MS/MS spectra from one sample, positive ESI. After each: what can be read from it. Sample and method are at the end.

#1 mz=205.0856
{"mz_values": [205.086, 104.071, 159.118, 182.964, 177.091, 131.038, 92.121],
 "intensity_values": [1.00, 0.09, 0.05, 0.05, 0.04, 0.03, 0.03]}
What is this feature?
Best ion formula, uncertain: C12H13O3+. This scan alone may not settle the call. Observed at 886 s.

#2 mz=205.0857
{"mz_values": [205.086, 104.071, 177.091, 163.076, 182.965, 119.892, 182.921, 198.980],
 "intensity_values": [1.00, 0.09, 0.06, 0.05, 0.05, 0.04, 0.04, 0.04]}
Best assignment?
Best ion formula, uncertain: C12H13O3+. Observed at 865 s.

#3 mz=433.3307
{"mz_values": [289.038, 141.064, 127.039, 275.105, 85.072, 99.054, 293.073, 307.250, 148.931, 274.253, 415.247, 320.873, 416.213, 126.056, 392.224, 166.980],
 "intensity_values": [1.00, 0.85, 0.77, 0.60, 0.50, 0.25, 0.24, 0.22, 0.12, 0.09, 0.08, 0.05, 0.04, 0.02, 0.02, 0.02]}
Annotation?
Best ion formula, uncertain: C27H45O4+. This scan alone may not settle the call. Much of the strong signal is not assigned to this ion. Observed at 861 s.

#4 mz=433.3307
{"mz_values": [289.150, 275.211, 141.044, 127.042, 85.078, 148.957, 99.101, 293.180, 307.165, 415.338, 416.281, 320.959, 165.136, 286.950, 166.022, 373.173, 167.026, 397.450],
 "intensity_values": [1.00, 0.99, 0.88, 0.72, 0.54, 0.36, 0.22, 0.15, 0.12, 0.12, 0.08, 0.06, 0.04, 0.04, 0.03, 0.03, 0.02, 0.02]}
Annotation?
Best ion formula, uncertain: C27H45O4+. This scan alone may not settle the call. Much of the strong signal is not assigned to this ion. Observed at 888 s.

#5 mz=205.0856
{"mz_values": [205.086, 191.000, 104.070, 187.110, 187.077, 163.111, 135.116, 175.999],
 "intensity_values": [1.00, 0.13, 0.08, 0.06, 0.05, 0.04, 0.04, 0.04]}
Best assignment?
Best ion formula, uncertain: C12H13O3+. This scan alone may not settle the call. Observed at 859 s.

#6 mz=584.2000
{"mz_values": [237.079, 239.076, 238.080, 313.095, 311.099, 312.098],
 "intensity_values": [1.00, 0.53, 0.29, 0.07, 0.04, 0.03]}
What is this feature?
Best ion formula, uncertain: C26H34NO14+. Observed at 860 s.
Peak assignments: 237.079: C15H11NO2+•; 239.076: C8H15O8+

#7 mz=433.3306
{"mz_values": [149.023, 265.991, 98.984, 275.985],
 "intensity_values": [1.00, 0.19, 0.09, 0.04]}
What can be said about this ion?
Ion C27H45O4+, likely [M+H]+ of C27H44O4; structure open. Likely class: Benzene and substituted derivatives. Observed at 870 s.
Candidates for C27H44O4 [M+H]+, with the chance of each: 2-O-decyl 1-O-nonyl benzene-1,2-dicarboxylate, CCCCCCCCCCOC(=O)c1ccccc1C(=O)OCCCCCCCCC 0.10; something else 0.90
Peak assignments: 149.023: C8H5O3+

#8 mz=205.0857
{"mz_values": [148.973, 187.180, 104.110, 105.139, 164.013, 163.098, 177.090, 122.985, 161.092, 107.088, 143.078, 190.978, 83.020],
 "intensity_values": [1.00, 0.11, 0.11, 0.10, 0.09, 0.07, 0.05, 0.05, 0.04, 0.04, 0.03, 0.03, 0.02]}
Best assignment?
Best ion formula, uncertain: C12H13O3+. This scan alone may not settle the call. Much of the strong signal is not assigned to this ion. Observed at 866 s.

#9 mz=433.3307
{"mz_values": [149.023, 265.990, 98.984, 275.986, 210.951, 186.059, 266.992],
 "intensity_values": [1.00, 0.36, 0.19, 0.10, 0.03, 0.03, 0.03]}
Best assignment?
Ion C27H45O4+, likely [M+H]+ of C27H44O4; structure open. Likely class: Benzene and substituted derivatives. This scan alone may not settle the call. Observed at 888 s.
Peak assignments: 149.023: C8H5O3+

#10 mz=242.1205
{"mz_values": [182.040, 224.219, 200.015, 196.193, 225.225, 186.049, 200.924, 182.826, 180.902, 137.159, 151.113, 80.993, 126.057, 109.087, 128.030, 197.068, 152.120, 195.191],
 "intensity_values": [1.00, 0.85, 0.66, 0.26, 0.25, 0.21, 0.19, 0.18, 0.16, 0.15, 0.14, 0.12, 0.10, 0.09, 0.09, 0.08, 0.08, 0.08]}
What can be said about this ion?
Best ion formula, uncertain: C12H20NO2S+. Much of the strong signal is not assigned to this ion. Observed at 878 s.

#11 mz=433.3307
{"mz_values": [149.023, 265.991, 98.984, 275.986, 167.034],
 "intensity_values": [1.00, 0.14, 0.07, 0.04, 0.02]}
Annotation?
Ion C27H45O4+, likely [M+H]+ of C27H44O4; structure open. Likely class: Benzene and substituted derivatives. Observed at 861 s.
Candidates for C27H44O4 [M+H]+, with the chance of each: 2-O-decyl 1-O-nonyl benzene-1,2-dicarboxylate, CCCCCCCCCCOC(=O)c1ccccc1C(=O)OCCCCCCCCC 0.10; something else 0.90
Peak assignments: 149.023: C8H5O3+

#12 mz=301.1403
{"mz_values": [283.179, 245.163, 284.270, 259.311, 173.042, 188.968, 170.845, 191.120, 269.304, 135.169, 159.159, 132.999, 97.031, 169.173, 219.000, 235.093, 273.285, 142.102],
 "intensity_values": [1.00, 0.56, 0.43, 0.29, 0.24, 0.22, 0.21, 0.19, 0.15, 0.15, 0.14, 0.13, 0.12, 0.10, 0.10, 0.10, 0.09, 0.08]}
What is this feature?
Ion formula C16H22NaO4+; adduct and structure open. This ion alone may not settle the call. Observed at 875 s.

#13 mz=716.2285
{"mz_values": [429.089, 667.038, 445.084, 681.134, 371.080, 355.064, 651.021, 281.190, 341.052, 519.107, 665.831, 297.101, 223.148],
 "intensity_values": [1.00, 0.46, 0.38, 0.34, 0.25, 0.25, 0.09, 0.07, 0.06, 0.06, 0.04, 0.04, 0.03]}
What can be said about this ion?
Reads as siloxane background ion. Observed at 908 s.

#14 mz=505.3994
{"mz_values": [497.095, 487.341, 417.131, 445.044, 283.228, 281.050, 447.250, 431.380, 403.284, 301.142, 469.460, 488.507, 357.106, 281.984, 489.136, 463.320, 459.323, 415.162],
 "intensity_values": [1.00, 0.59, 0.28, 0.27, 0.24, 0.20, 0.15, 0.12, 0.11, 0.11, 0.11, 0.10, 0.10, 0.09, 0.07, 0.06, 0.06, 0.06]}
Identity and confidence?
Best ion formula, uncertain: C30H53N2O4+. This scan alone may not settle the call. Much of the strong signal is not assigned to this ion. Observed at 909 s.

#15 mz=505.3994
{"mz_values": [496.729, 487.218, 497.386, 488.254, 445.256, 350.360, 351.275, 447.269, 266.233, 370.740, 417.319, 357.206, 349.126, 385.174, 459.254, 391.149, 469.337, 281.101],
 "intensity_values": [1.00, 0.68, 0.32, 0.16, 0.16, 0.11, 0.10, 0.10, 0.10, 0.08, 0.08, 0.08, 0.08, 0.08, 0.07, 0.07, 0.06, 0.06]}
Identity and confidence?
Best ion formula, uncertain: C30H53N2O4+. This scan alone may not settle the call. Much of the strong signal is not assigned to this ion. Observed at 889 s.

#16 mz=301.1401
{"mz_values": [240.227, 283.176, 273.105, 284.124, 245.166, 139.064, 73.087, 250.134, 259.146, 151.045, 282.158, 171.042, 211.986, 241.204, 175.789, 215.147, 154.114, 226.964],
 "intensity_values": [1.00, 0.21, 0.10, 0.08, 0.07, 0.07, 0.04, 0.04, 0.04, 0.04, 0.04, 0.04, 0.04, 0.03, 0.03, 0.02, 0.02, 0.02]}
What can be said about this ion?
Best ion formula, uncertain: C16H22NaO4+. This ion alone may not settle the call. Much of the strong signal is not assigned to this ion. Observed at 896 s.

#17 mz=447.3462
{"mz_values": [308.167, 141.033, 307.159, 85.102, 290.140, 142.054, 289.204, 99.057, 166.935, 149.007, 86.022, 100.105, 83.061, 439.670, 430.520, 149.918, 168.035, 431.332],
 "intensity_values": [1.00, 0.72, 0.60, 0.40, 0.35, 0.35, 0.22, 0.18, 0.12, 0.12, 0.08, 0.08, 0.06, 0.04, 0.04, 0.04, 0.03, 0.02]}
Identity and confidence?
Best ion formula, uncertain: C28H47O4+. This scan alone may not settle the call. Much of the strong signal is not assigned to this ion. Observed at 891 s.

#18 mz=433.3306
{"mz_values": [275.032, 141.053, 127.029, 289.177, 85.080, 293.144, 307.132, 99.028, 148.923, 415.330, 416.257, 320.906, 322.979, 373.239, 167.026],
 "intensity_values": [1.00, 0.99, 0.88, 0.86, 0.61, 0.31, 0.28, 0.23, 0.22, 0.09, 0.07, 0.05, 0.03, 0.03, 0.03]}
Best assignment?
Ion formula C27H45O4+; adduct and structure open. This scan alone may not settle the call. Much of the strong signal is not assigned to this ion. Observed at 871 s.

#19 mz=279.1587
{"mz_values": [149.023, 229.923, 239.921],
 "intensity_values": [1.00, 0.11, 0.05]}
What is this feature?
Ion C16H23O4+, likely [M+H]+ of C16H22O4; structure open. Likely class: Benzene and substituted derivatives. Observed at 874 s.
Candidates for C16H22O4 [M+H]+, with the chance of each: Dibutyl phthalate, CCCCOC(=O)c1ccccc1C(=O)OCCCC 0.30; Diisobutyl phthalate, CC(C)COC(=O)c1ccccc1C(=O)OCC(C)C 0.08; MEHP, CCCCC(CC)COC(=O)c1ccccc1C(=O)O 0.05; Octyl hydrogen phthalate, CCCCCCCCOC(=O)c1ccccc1C(=O)O 0.05; something else 0.52
Peak assignments: 149.023: C8H5O3+

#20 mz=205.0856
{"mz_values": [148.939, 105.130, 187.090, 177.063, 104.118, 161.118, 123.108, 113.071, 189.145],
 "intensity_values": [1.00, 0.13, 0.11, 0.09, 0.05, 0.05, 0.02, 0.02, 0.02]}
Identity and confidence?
Best ion formula, uncertain: C12H13O3+. This scan alone may not settle the call. Much of the strong signal is not assigned to this ion. Observed at 876 s.

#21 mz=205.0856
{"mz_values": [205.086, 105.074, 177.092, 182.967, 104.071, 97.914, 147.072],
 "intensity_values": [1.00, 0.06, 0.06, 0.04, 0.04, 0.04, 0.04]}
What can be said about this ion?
Best ion formula, uncertain: C12H13O3+. This scan alone may not settle the call. Observed at 876 s.

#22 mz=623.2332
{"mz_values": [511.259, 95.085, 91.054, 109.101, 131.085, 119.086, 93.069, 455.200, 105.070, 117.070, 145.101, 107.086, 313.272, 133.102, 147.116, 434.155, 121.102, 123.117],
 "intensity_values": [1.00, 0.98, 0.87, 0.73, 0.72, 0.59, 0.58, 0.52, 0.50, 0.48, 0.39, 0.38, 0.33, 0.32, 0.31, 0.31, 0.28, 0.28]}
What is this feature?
By mass alone: 147.116 C11H15+, 145.101 C11H13+, 133.102 C10H13+, 131.085 C10H11+, 123.117 C9H15+, 121.102 C9H13+, 119.086 C9H11+, 117.070 C9H9+, 109.101 C8H13+, 107.086 C8H11+, 105.070 C8H9+, 95.085 C7H11+, 93.069 C7H9+, 91.054 C7H7+. Possible markers: 91.054 (benzyl or tropylium). No formula scored well. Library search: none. Observed at 863 s.

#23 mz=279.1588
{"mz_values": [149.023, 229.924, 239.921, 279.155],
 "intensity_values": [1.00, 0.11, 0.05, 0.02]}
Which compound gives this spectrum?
Ion C16H23O4+, likely [M+H]+ of C16H22O4; structure open. Likely class: Benzene and substituted derivatives. Observed at 862 s.
Candidates for C16H22O4 [M+H]+, with the chance of each: Dibutyl phthalate, CCCCOC(=O)c1ccccc1C(=O)OCCCC 0.30; Diisobutyl phthalate, CC(C)COC(=O)c1ccccc1C(=O)OCC(C)C 0.08; MEHP, CCCCC(CC)COC(=O)c1ccccc1C(=O)O 0.05; Octyl hydrogen phthalate, CCCCCCCCOC(=O)c1ccccc1C(=O)O 0.05; something else 0.52
Peak assignments: 149.023: C8H5O3+

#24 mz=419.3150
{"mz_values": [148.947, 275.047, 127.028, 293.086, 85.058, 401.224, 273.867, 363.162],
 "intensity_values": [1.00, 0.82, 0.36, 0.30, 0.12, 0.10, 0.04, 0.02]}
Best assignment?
Ion formula C26H43O4+; adduct and structure open. This scan alone may not settle the call. Much of the strong signal is not assigned to this ion. Observed at 879 s.

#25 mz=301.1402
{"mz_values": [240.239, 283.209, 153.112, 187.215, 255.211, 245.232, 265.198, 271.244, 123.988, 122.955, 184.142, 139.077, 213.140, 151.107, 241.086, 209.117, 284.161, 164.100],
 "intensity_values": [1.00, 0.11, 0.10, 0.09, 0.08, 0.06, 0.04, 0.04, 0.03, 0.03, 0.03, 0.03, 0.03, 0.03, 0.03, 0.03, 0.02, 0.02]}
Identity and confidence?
Best ion formula, uncertain: C16H22NaO4+. This scan alone may not settle the call. Much of the strong signal is not assigned to this ion. Observed at 862 s.

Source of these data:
Source: Homo sapiens
MS platform: LTQ Velos ETD
Study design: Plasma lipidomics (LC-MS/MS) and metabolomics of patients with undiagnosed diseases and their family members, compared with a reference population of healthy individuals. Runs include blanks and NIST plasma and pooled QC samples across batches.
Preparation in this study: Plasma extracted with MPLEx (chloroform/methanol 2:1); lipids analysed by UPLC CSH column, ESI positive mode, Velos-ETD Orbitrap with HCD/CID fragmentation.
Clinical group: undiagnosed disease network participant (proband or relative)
Method: LC-MS/MS lipidomics, positive mode
Material: blood plasma
Dataset: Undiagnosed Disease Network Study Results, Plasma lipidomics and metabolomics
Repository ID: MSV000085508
